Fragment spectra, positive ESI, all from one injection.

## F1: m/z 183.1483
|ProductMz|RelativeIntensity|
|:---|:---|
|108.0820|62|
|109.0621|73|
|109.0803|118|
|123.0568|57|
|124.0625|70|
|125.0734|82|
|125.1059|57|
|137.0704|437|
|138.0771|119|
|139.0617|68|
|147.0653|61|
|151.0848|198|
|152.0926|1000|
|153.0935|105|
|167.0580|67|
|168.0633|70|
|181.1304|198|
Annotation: Composition C10H19N2O+; not identified further. Much of the strong signal is not assigned to this ion. Retention time: 363 s.

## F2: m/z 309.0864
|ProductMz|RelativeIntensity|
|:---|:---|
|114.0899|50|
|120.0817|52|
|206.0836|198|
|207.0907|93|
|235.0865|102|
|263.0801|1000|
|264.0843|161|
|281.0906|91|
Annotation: [M+H]+ of C17H12N2O4, probably Flazin, O=C(O)c1cc2c([nH]c3ccccc32)c(-c2ccc(CO)o2)n1. Likely class: Harmala alkaloids. (p = 0.80). Retention time: 379 s.
Annotated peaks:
  281.0906 = C16H13N2O3+
  263.0801 = C16H11N2O2+
  235.0865 = C15H11N2O+
  207.0907 = C14H11N2+
  206.0836 = C14H10N2+•
Ranked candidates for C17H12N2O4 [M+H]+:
  Flazin, O=C(O)c1cc2c([nH]c3ccccc32)c(-c2ccc(CO)o2)n1: 80%
  other: 20%

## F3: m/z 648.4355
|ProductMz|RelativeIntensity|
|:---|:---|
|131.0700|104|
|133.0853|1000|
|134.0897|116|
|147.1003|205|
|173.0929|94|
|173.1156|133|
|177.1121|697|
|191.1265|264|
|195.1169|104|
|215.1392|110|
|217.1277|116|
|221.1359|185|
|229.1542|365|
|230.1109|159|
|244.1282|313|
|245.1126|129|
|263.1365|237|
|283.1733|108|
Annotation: No annotation. Retention time: 380 s.

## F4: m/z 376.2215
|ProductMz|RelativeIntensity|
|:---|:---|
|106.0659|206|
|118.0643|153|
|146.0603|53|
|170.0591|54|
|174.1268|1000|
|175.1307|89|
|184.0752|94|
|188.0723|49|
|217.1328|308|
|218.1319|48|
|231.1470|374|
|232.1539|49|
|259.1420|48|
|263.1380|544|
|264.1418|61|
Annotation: Ion formula probably C20H30N3O4+. Likely class: Carboxylic acids and derivatives. (p = 0.88). Retention time: 395 s.
Annotated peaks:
  263.1380 = C14H19N2O3+
  259.1420 = C15H19N2O2+
  232.1539 = C11H22NO4+
  217.1328 = C13H17N2O+
  184.0752 = C12H10NO+
  174.1268 = C12H16N+
  170.0591 = C11H8NO+
  146.0603 = C9H8NO+
  118.0643 = C8H8N+

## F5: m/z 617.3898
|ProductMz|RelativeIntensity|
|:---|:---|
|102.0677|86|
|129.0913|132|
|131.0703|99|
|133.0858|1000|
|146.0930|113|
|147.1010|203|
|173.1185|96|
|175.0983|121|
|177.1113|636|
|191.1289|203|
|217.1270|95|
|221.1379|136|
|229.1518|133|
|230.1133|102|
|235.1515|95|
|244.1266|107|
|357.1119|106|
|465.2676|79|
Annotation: Fragments with one fitting formula: 133.0858 C6H13O3+, 131.0703 C6H11O3+, 129.0913 C7H13O2+. Retention time: 402 s.

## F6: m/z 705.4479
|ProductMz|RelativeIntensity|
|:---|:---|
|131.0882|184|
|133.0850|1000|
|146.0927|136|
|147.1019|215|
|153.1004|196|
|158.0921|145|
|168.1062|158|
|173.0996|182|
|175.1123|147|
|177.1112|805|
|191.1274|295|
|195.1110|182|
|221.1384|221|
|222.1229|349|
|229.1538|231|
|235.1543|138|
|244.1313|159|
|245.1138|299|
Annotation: Fragments with one fitting formula: 147.1019 C7H15O3+. Retention time: 402 s.

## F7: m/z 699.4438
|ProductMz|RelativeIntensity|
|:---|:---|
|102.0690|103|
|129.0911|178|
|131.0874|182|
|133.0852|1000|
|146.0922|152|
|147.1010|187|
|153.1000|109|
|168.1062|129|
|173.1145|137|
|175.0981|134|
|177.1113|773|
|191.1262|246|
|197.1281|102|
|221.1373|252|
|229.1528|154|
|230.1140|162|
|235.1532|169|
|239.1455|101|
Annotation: Fragments with one fitting formula: 129.0911 C7H13O2+. Retention time: 403 s.

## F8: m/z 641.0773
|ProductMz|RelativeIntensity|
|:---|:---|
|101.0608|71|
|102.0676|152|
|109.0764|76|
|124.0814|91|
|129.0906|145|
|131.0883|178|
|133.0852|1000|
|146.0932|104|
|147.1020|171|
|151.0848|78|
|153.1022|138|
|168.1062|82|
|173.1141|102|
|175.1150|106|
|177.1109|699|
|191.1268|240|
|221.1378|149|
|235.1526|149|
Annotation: Fragments with one fitting formula: 153.1022 C8H13N2O+, 147.1020 C7H15O3+, 109.0764 C6H9N2+. Retention time: 405 s.

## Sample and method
Instrument: maXis
Study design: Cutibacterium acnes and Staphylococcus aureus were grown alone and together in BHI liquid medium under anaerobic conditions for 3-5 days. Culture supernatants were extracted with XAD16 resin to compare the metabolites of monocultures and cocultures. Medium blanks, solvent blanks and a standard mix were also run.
This injection: run type: medium control; medium: BHI liquid medium; method: C18 reversed phase, ESI positive, maXis Q-TOF
Project: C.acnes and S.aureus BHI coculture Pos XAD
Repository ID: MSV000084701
